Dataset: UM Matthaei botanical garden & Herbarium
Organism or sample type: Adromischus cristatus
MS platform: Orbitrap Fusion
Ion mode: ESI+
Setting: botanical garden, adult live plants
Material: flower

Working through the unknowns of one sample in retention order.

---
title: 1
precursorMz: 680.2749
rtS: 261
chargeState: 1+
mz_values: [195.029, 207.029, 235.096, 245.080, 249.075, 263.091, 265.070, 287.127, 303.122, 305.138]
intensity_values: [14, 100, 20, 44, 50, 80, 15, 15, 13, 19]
label: ["C9H7O5+", "C10H7O5+", "C13H15O4+", "C14H13O4+", "C13H13O5+", "C14H15O5+", "C13H13O6+", "C17H19O4+", "C17H19O5+", "C17H21O5+"]
Assignment: Tentative composition C29H46NO17+. Estimated probability 0.59.

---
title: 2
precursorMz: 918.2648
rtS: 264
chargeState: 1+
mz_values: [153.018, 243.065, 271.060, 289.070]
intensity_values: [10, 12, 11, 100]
label: ["C7H5O4+", "C14H11O4+", "C15H11O5+", "C15H13O6+"]
Assignment: Tentative composition C42H48NO22+. This scan alone may not settle the call. Estimated probability 0.84.

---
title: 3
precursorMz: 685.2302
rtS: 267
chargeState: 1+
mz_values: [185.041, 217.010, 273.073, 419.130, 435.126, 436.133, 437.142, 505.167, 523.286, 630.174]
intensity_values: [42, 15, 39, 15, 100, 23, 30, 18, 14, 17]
label: ["C6H10NaO5+", "C9H6NaO5+", "C13H14NaO5+", null, "C19H24NaO10+", "C19H25NaO10+•", "C19H26NaO10+", "C23H30NaO11+", null, null]
Assignment: C29H42NaO17+; most likely C29H42O17 as [M+Na]+. No structure assigned. This ion alone may not settle the call. Estimated probability 0.75.

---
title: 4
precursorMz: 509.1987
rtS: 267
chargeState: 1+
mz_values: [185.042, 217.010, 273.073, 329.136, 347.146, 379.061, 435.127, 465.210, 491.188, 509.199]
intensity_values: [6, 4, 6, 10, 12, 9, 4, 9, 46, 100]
label: ["C6H10NaO5+", "C9H6NaO5+", "C13H14NaO5+", "C17H22NaO5+", "C17H24NaO6+", null, "C19H24NaO10+", "C22H34NaO9+", "C23H32NaO10+", "C23H34NaO11+ precursor"]
Assignment: Tentative composition C23H34NaO11+. Estimated probability 0.89.

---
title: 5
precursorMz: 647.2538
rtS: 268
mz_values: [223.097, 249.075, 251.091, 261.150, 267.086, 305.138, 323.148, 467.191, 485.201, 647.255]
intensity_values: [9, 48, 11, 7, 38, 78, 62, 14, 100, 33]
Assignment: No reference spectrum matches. No formula scored well. Precursor loses C6H10O5 to 485.201, C6H12O6 to 467.191, C12H20O10 to 323.148.

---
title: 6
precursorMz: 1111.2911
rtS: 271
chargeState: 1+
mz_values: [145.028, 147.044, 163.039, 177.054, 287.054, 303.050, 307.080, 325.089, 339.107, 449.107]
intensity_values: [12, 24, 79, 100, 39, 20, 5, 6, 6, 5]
label: ["C9H5O2+", "C9H7O2+", "C9H7O3+", "C10H9O3+", "C15H11O6+", "C15H11O7+", null, null, "C16H19O8+", "C21H21O11+"]
Assignment: [M+H]+ of C52H54O27; a weak lead is COc1cc(C=CC(=O)OCC2OC(OC3C(Oc4c(-c5ccc(O)cc5)oc5cc(OC6OC(CO)C(O)C(O)C6O)cc(O)c5c4=O)OC(COC(=O)C=Cc4ccc(O)c(O)c4)C(O)C3O)C(O)C(O)C2O)ccc1O or something close to it. Estimated probability 0.52.
Candidates for C52H54O27 [M+H]+, with the chance of each: 0.16 COc1cc(C=CC(=O)OCC2OC(OC3C(Oc4c(-c5ccc(O)cc5)oc5cc(OC6OC(CO)C(O)C(O)C6O)cc(O)c5c4=O)OC(COC(=O)C=Cc4ccc(O)c(O)c4)C(O)C3O)C(O)C(O)C2O)ccc1O | 0.05 COc1cc(C=CC(=O)OC2C(OC3C(Oc4c(-c5ccc(O)cc5)oc5cc(OC6OC(CO)C(O)C(O)C6O)cc(O)c5c4=O)OC(COC(=O)C=Cc4ccc(O)c(O)c4)C(O)C3O)OC(CO)C(O)C2O)ccc1O (in silico) | 0.79 none of these

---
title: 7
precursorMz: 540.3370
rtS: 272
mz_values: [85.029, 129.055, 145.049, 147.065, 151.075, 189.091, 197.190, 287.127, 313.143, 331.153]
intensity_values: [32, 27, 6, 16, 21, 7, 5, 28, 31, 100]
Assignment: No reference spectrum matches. No formula scored well. Fragments with one fitting formula: 147.065 C6H11O4+, 129.055 C6H9O3+, 85.029 C4H5O2+.

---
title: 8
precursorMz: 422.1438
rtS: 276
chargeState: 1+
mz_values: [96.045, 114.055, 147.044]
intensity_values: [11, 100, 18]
label: ["C5H6NO+", "C5H8NO2+", "C9H7O2+"]
Assignment: Tentative composition C20H24NO9+. Class: Cinnamic acids and derivatives. Estimated probability 0.79.

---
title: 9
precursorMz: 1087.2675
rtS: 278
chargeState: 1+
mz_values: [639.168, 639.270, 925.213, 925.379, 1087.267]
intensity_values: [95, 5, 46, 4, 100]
label: ["C30H32NaO14+", null, null, null, "C51H52NaO25+ precursor"]
Assignment: Tentative composition C51H52NaO25+. Estimated probability 0.59.
Candidates for C51H52O25 [M+Na]+, with the chance of each: 0.11 CC1OC(OCC2OC(Oc3c(-c4ccc(O)c(O)c4)oc4cc(O)cc(O)c4c3=O)C(OC3OC(C)C(OC(=O)C=Cc4ccc(O)c(O)c4)C(O)C3O)C(OC(=O)C=Cc3ccc(O)cc3)C2O)C(O)C(O)C1O | 0.89 none of these

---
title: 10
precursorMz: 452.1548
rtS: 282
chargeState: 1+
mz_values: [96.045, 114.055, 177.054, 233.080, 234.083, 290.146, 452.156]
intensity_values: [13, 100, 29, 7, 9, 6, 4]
label: ["C5H6NO+", "C5H8NO2+", "C10H9O3+", "C13H13O4+", null, null, "C21H26NO10+ precursor"]
Assignment: Tentative composition C21H26NO10+. Estimated probability 0.66.
Candidates for C21H25NO10 [M+H]+, with the chance of each: 0.10 5-O-Feruloylnigrumin, COc1cc(C=CC(=O)OCC(C#N)=CCOC2OC(CO)C(O)C(O)C2O)ccc1O | 0.90 none of these

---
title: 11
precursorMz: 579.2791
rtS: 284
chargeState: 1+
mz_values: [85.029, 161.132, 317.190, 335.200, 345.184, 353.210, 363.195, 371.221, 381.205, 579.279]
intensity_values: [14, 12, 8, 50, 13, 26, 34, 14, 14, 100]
label: ["C4H5O2+", "C12H17+", "C23H25O+", "C23H27O2+", null, "C23H29O3+", null, "C23H31O4+", "C24H29O4+", "C30H43O11+ precursor"]
Assignment: [M+H]+ of C30H42O11; probably Hellebrigenin glucoside, CC12CCC3C(CCC4(O)CC(OC5OC(CO)C(O)C(O)C5O)CCC34C=O)C1(O)CCC2c1ccc(=O)oc1 or a near isomer. Class: Steroids and steroid derivatives. Estimated probability 0.78.
Candidates for C30H42O11 [M+H]+, with the chance of each: 0.18 Hellebrigenin glucoside, CC12CCC3C(CCC4(O)CC(OC5OC(CO)C(O)C(O)C5O)CCC34C=O)C1(O)CCC2c1ccc(=O)oc1 | 0.04 CC12CCC3C(CCC4CC(OC5OC(CO)C(O)C(O)C5O)CCC43C=O)C1(O)CC(O)C2c1ccc(=O)oc1 | 0.78 none of these

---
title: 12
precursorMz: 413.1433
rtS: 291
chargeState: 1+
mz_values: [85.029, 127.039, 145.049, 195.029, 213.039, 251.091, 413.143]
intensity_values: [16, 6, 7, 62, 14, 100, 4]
label: ["C4H5O2+", "C6H7O3+", "C6H9O4+", "C9H7O5+", "C9H9O6+", "C13H15O5+", "C19H25O10+ precursor"]
Assignment: Tentative composition C19H25O10+. Estimated probability 0.70.

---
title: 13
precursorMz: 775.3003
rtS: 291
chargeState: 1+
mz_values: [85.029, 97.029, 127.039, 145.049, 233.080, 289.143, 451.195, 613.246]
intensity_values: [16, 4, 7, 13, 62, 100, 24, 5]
label: ["C4H5O2+", "C5H5O2+", "C6H7O3+", "C6H9O4+", "C13H13O4+", "C17H21O4+", "C23H31O9+", null]
Assignment: Tentative composition C35H51O19+. Estimated probability 0.50.

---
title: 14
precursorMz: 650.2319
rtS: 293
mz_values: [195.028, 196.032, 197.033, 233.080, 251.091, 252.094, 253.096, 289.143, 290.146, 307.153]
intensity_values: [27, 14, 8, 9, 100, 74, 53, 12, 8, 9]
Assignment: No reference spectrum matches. No formula scored well.

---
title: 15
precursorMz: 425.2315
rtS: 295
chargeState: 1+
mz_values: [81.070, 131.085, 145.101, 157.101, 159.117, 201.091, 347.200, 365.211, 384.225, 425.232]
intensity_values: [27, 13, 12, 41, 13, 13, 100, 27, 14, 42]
label: ["C6H9+", "C10H11+", "C11H13+", "C12H13+", "C12H15+", "C13H13O2+", "C24H27O2+", "C24H29O3+", null, "C26H33O5+ precursor"]
Assignment: C26H33O5+; most likely C26H32O5 as [M+H]+. No structure assigned. Class: Steroids and steroid derivatives. Estimated probability 0.75.
